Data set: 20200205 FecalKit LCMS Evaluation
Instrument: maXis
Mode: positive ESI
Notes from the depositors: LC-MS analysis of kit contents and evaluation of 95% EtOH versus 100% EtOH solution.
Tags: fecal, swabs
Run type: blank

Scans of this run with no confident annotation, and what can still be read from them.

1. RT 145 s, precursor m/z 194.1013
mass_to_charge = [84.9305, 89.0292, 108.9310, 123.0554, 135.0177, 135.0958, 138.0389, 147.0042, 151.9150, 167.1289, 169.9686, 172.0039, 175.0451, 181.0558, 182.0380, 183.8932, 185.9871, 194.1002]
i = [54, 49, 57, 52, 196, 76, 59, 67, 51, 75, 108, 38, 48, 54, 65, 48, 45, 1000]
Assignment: Neutral losses: C4H8 to 138.0389.

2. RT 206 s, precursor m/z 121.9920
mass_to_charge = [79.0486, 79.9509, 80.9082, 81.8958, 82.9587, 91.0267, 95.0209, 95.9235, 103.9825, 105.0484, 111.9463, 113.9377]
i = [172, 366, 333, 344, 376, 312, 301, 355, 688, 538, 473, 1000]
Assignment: Likely inorganic or metal-containing ion. (p = 0.65)

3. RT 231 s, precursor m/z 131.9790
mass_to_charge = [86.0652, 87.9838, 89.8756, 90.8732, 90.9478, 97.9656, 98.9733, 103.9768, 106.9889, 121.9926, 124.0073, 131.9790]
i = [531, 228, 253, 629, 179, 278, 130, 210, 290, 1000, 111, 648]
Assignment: Likely inorganic or metal-containing ion. (p = 0.80)
